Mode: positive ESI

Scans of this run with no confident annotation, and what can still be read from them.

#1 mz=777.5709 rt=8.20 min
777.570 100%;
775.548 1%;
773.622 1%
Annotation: Best ion formula, uncertain: C40H82NaO12+. This ion alone may not settle the call.

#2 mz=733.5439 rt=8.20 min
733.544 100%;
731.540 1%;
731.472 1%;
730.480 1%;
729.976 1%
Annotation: Best ion formula, uncertain: C38H78NaO11+. This ion alone may not settle the call.

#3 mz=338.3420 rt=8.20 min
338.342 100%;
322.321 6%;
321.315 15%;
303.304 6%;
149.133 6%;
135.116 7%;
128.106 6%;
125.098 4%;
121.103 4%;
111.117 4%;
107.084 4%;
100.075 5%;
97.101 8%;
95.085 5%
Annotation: Tentatively the lipid FA 22:1 amide (C22H43NO, [M+H]+).
Annotated peaks: 95.085 C7H11+; 97.101 C7H13+; 100.075 C5H10NO+; 111.117 C8H15+; 128.106 C7H14NO+; 135.116 C10H15+; 149.133 C11H17+; 303.304 C22H39+; 321.315 C22H41O+; 338.342 C22H44NO+ precursor

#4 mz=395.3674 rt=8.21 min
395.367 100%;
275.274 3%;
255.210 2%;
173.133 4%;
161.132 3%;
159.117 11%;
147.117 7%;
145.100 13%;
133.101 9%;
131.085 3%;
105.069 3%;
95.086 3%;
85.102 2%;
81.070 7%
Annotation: Best ion formula, uncertain: C29H47+.
Annotated peaks: 81.070 C6H9+; 85.102 C6H13+; 95.086 C7H11+; 131.085 C10H11+; 133.101 C10H13+; 145.100 C11H13+; 147.117 C11H15+; 159.117 C12H15+; 161.132 C12H17+; 173.133 C13H17+; 255.210 C19H27+; 275.274 C20H35+; 395.367 C29H47+ precursor
Candidates, with the chance of each: 0.19 Ikshusterol, CCC(CCC(C)C1CCC2C3C(O)C=C4CC(O)CCC4(C)C3CCC12C)C(C)C as [M+H-2H2O]+; 0.04 Stigmast-4-ene-3,6-diol, CCC(CCC(C)C1CCC2C3CC(O)C4=CC(O)CCC4(C)C3CCC12C)C(C)C as [M+H-2H2O]+; 0.04 CCC(CCC(C)C1CCC2C3C=CC4=CC=CCC4(C)C3CCC12C)C(C)C as [M+H]+; 0.73 something else

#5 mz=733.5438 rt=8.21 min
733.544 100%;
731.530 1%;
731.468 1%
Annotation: Best ion formula, uncertain: C38H78NaO11+. This ion alone may not settle the call.

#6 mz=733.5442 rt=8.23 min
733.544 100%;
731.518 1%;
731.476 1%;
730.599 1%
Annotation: Best ion formula, uncertain: C38H78NaO11+. This ion alone may not settle the call.

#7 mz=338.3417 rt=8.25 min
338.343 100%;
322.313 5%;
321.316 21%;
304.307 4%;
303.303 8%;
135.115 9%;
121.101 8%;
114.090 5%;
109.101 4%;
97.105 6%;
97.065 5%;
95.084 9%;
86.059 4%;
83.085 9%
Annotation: Ion formula C22H44NO+; adduct and structure open. A better scan would help confirm this.

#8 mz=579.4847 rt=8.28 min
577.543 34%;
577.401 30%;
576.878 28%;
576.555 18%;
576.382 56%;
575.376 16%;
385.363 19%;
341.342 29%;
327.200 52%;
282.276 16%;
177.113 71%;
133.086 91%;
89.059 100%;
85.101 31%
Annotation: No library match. Formula: undetermined. Fragments with one fitting formula: 133.086 C6H13O3+, 89.059 C4H9O2+, 85.101 C6H13+.

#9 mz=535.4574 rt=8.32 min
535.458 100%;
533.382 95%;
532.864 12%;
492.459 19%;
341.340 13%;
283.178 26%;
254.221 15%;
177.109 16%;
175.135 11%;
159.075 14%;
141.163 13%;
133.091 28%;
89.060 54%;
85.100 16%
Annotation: Best ion formula, uncertain: C30H63O7+.

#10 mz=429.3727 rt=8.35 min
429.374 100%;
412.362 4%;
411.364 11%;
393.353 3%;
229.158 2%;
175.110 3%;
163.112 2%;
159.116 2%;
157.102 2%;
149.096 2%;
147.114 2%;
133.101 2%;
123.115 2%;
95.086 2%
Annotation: Ion formula C29H49O2+; adduct and structure open. A better scan would help confirm this.

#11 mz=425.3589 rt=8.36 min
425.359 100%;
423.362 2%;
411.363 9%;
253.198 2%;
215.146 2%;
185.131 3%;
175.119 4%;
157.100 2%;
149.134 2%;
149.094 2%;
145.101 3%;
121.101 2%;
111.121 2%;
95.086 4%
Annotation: Best ion formula, uncertain: C24H50NaO4+. This ion alone may not settle the call.

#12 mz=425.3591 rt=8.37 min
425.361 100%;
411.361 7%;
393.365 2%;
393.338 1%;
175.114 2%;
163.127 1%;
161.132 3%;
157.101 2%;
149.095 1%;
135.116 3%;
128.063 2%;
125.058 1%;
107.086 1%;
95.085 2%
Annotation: Ion formula C24H50NaO4+; adduct and structure open. This ion alone may not settle the call.

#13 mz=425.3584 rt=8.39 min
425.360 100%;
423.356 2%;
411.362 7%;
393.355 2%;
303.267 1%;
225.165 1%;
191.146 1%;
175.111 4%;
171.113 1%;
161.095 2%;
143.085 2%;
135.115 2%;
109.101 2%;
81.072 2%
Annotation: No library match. Formula: undetermined. Fragments with one fitting formula: 143.085 C11H11+, 109.101 C8H13+.

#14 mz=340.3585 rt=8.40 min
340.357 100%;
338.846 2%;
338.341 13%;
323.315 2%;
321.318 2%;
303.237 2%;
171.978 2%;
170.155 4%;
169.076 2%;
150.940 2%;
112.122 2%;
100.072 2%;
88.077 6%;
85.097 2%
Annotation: Ion formula C22H46NO+; adduct and structure open. A better scan would help confirm this.

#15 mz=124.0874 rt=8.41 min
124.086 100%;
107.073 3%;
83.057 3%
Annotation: Best ion formula, uncertain: C6H10N3+. A better scan would help confirm this.

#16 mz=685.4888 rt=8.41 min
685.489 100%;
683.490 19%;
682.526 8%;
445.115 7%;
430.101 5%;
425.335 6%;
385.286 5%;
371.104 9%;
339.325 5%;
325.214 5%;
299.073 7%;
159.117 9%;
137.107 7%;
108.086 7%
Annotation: Best ion formula, uncertain: C38H69O10+. A better scan would help confirm this.

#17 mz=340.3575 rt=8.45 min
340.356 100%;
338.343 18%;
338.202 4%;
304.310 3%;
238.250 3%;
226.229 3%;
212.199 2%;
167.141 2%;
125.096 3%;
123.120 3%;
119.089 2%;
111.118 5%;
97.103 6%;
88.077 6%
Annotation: Best ion formula, uncertain: C22H46NO+.

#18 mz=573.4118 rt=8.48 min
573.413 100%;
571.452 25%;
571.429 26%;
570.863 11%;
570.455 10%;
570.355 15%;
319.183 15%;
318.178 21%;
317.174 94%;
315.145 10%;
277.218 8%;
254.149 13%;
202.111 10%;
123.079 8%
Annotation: Best ion formula, uncertain: C33H58NaO6+. A better scan would help confirm this.

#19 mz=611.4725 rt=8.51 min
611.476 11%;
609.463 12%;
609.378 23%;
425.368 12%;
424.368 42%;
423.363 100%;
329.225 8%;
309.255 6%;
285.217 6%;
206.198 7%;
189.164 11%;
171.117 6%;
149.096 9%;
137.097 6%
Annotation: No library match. Formula: undetermined. Fragments with one fitting formula: 171.117 C13H15+, 149.096 C10H13O+.

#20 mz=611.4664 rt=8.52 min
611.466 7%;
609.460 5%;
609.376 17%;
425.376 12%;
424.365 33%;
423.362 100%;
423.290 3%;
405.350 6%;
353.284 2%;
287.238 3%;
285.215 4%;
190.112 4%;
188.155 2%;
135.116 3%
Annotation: Best ion formula, uncertain: C39H63O5+.
Annotated peaks: 405.350 C30H45+; 423.362 C30H47O+; 425.376 C30H49O+; 611.466 C39H63O5+ precursor

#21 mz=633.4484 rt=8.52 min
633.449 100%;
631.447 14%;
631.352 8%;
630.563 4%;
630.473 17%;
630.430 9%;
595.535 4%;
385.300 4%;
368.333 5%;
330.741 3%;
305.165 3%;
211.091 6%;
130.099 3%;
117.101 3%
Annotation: Best ion formula, uncertain: C39H62NaO5+. This ion alone may not settle the call.

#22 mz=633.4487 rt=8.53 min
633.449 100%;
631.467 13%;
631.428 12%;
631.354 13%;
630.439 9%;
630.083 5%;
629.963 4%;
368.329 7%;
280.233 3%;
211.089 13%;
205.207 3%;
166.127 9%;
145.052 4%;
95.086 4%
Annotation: Best ion formula, uncertain: C39H62NaO5+. This ion alone may not settle the call.

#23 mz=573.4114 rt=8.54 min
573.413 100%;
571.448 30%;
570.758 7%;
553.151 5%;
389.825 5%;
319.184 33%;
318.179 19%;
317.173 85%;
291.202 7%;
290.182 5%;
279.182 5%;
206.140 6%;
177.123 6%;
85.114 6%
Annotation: Best ion formula, uncertain: C33H58NaO6+.

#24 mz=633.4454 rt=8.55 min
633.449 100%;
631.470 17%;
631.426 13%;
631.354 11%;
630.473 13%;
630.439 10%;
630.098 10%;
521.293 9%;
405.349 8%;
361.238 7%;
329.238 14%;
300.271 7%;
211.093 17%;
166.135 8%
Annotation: Best ion formula, uncertain: C39H62NaO5+. This ion alone may not settle the call.

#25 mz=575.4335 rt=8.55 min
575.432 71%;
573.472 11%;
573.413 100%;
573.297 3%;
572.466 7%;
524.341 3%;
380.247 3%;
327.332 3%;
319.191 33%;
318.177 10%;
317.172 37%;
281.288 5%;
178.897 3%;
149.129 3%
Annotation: Best ion formula, uncertain: C35H59O6+. A better scan would help confirm this.

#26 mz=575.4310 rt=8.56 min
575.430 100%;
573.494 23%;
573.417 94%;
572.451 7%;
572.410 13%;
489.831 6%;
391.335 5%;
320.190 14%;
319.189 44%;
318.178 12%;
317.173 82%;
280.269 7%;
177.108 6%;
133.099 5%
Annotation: Best ion formula, uncertain: C35H59O6+.

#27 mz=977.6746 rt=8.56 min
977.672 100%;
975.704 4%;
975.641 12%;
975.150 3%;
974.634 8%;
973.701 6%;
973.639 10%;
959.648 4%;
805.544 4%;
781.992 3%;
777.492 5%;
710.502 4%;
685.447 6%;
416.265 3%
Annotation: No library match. Formula: undetermined.

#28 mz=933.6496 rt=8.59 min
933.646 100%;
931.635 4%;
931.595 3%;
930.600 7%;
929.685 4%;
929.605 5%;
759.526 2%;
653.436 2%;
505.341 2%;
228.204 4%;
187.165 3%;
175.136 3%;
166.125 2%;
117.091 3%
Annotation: Best ion formula, uncertain: C48H94NaO15+. This ion alone may not settle the call.

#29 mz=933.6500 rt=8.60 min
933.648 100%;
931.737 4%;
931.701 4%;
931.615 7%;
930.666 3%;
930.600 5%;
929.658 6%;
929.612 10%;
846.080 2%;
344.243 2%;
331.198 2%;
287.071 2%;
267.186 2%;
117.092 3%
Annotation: Best ion formula, uncertain: C48H94NaO15+. This ion alone may not settle the call.
